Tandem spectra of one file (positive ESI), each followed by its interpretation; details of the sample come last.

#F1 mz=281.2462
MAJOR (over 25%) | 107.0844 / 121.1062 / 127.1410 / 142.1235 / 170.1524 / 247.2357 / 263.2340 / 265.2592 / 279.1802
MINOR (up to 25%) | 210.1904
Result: Ion formula probably C18H33O2+. Some main peaks are unassigned, so the spectrum may be mixed. tR 435 s.

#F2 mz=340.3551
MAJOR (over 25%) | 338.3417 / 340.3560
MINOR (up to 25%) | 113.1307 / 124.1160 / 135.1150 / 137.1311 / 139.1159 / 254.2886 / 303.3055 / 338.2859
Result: Ranked ion formulas (unconfirmed): C22H46NO+ (28% of fragment height). tR 529 s.

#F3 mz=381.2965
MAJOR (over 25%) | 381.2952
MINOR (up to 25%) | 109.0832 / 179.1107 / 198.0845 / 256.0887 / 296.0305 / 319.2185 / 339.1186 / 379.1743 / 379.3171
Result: Ion formula probably C21H42NaO4+. This ion alone may not settle the call. tR 464 s.

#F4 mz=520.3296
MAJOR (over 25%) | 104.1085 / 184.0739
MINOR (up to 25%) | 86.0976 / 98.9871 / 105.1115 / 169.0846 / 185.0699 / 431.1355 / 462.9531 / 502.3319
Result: Low-mass fragments fit 104.1085 C5H14NO+, 86.0976 C5H12N+. Possible markers: 104.1085 (choline). tR 345 s.

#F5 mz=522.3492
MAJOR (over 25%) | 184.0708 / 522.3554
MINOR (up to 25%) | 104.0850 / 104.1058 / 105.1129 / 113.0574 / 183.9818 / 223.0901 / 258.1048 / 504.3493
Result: Ion formula probably C26H53NO7P+. Confidence 0.90. tR 364 s.
Peak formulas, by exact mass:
- m/z 104.1058 C5H14NO+
- m/z 504.3493 C26H51NO6P+ loss of H2O
- m/z 522.3554 precursor

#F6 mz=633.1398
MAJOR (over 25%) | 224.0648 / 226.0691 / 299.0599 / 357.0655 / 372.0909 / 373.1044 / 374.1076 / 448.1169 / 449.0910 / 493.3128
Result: Ion formula probably C27H30NaO16+. Confidence 0.66. tR 483 s.
Peak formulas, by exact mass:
- m/z 373.1044 C21H18NaO5+

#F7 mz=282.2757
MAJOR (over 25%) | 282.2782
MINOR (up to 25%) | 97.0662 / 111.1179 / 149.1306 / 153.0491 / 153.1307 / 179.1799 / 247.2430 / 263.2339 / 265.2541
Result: Ion formula probably C18H36NO+. tR 434 s.

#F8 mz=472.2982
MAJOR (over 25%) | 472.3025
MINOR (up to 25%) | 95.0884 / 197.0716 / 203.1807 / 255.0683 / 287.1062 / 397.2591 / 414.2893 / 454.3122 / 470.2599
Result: The ion is C26H43NNaO5+. This ion alone may not settle the call. tR 296 s.

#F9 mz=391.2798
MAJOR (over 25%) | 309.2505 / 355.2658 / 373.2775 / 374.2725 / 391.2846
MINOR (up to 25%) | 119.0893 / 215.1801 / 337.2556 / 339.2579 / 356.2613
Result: Ion C24H39O4+, likely [M+H]+ of C24H38O4; structure open. Confidence 0.76. tR 311 s.
Peak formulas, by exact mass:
- m/z 215.1801 C16H23+
- m/z 337.2556 C24H33O+ loss of 3 H2O
- m/z 355.2658 C24H35O2+ loss of 2 H2O
- m/z 373.2775 C24H37O3+ loss of H2O
- m/z 391.2846 precursor

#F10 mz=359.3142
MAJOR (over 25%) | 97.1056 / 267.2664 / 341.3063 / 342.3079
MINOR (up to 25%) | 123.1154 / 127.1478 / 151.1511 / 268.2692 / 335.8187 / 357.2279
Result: A weak lead: MG 18:0, C21H42O4, [M+H]+. A better scan would help confirm this. Confidence 0.69. tR 463 s.
Peak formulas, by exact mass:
- m/z 123.1154 C9H15+
- m/z 127.1478 C9H19+
- m/z 267.2664 C18H35O+ loss of C3H8O3
- m/z 341.3063 C21H41O3+ loss of H2O

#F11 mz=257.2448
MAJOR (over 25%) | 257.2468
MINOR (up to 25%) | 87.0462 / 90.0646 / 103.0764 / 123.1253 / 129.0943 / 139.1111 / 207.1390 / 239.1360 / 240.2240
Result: Ion C16H33O2+, likely [M+H]+ of C16H32O2; structure open. tR 454 s.

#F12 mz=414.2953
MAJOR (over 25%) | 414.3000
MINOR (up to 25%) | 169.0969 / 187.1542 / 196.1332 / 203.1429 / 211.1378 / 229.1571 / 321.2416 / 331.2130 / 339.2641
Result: The ion is C26H40NO3+. Possibly formed in the source. tR 296 s.

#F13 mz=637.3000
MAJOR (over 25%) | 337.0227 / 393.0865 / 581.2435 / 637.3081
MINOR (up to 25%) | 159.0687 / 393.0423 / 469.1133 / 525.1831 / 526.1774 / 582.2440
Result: Ion formula probably C33H51O8P2+. Confidence 0.58. tR 444 s.
Ranked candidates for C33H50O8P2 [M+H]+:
- CC(C)(C)c1ccc(OP2(=O)OCC3(CO2)COP(=O)(Oc2ccc(C(C)(C)C)cc2C(C)(C)C)OC3)c(C(C)(C)C)c1: 47%
- other: 53%
Peak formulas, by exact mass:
- m/z 393.0865 C15H23O8P2+
- m/z 525.1831 C25H35O8P2+
- m/z 581.2435 C29H43O8P2+ loss of C4H8
- m/z 637.3081 precursor

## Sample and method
MS platform: maXis
Run type: blank
Data set: Staphylococcus aureus SA113 - Mice atopic dermatitis experiments
MassIVE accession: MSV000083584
